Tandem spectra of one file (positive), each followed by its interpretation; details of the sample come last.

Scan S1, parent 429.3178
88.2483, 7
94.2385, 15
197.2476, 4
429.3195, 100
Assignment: Best ion formula, uncertain: C22H46NaO6+. This scan alone may not settle the call. Retention 551 s.

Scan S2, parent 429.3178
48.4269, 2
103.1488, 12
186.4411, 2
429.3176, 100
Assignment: Best ion formula, uncertain: C22H46NaO6+. This scan alone may not settle the call. Retention 544 s.

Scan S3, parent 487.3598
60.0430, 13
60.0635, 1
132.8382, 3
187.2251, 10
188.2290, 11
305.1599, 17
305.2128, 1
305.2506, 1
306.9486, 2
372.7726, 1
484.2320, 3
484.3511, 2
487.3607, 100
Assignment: Best ion formula, uncertain: C25H52NaO7+. This scan alone may not settle the call. Retention 530 s.

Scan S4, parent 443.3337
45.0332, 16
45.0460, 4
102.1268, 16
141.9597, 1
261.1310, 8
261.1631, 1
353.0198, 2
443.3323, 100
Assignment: Best ion formula, uncertain: C23H48NaO6+. This scan alone may not settle the call. Retention 538 s.
Annotated peaks: m/z 443.3323 precursor | m/z 261.1310 C10H22NaO6+ | m/z 45.0332 C2H5O+
Possible structures for C23H48O6 [M+Na]+ (probability): 2-[2-[2-[2-(2-tridecoxyethoxy)ethoxy]ethoxy]ethoxy]ethanol, CCCCCCCCCCCCCOCCOCCOCCOCCOCCO (20%) | CC(C)CCCCCCCCCCOCCOCCOCCOCCOCCO (3%) | something else (77%)

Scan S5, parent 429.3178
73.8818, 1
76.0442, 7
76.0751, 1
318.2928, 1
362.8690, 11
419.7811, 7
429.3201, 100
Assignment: Best ion formula, uncertain: C22H46NaO6+. This scan alone may not settle the call. Retention 532 s.

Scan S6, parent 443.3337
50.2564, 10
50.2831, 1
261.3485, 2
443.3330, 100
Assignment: Best ion formula, uncertain: C23H48NaO6+. This scan alone may not settle the call. Retention 548 s.

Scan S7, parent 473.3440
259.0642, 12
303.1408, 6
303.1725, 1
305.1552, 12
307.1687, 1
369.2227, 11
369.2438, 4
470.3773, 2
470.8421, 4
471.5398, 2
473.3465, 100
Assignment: Best ion formula, uncertain: C24H50NaO7+. This scan alone may not settle the call. Retention 532 s.

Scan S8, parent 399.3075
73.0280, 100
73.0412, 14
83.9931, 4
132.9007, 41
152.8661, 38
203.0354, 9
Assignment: Best ion formula, uncertain: C21H44NaO5+. This scan alone may not settle the call. Retention 554 s.
Annotated peaks: m/z 73.0280 C3H5O2+
Possible structures for C21H44O5 [M+Na]+ (probability): 2-[2-[2-(2-tridecoxyethoxy)ethoxy]ethoxy]ethanol, CCCCCCCCCCCCCOCCOCCOCCOCCO (28%) | 2-[2-[2-(2-tridecan-5-yloxyethoxy)ethoxy]ethoxy]ethanol, CCCCCCCCC(CCCC)OCCOCCOCCOCCO (3%) | something else (69%)

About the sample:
Source: Thapsia garganica
Preparation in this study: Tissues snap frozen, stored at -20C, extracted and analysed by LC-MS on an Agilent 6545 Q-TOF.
Project: Thapsia Chemical Defense
